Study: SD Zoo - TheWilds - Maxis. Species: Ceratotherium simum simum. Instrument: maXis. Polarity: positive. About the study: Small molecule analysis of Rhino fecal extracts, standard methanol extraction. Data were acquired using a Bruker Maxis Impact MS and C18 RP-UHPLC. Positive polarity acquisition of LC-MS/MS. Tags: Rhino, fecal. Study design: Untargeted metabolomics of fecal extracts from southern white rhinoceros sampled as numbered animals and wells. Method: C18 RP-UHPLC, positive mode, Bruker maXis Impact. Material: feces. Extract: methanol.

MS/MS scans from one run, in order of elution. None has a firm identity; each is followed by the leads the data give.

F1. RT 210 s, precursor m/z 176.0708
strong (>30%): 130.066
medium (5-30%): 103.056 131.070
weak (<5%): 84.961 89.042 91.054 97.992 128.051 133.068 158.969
[M+H]+ of C10H9NO2, probably Indole-3-acetic acid, O=C(O)Cc1c[nH]c2ccccc12. Likely class: Indoles and derivatives.
Peak assignments: 91.054 C7H7+ (C3H3NO2 lost) | 103.056 C8H7+ (C2H3NO2 lost) | 128.051 C9H6N+ (CH4O2 lost) | 130.066 C9H8N+ indolylmethyl (quinolinium)
Possible structures for C10H9NO2 [M+H]+ (probability): Indole-3-acetic acid, O=C(O)Cc1c[nH]c2ccccc12 0.70 | not listed 0.30

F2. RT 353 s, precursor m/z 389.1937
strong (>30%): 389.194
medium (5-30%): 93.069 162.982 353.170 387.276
Best ion formula, uncertain: C20H30NaO6+. A better scan would help confirm this.

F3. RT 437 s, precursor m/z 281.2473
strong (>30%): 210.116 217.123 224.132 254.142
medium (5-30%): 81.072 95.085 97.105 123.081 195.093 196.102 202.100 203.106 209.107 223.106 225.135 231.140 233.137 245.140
By mass alone: 81.072 C6H9+.

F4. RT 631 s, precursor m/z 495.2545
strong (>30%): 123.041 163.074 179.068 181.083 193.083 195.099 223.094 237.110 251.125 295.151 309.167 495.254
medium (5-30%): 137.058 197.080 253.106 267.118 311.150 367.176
Formula candidates: C24H40NaO9+ (score 0.11, explains 100%).

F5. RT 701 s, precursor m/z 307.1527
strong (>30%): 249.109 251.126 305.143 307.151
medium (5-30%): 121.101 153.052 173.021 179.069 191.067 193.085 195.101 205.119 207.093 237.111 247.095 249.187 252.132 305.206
Best ion formula, uncertain: C15H24NaO5+. A better scan would help confirm this.
Peak assignments: 153.052 C6H10NaO3+ | 179.069 C8H12NaO3+ | 191.067 C9H12NaO3+ | 193.085 C9H14NaO3+ | 205.119 C11H18NaO2+ | 247.095 C12H16NaO4+ (C3H8O lost) | 249.109 C12H18NaO4+ (C3H6O lost) | 307.151 precursor
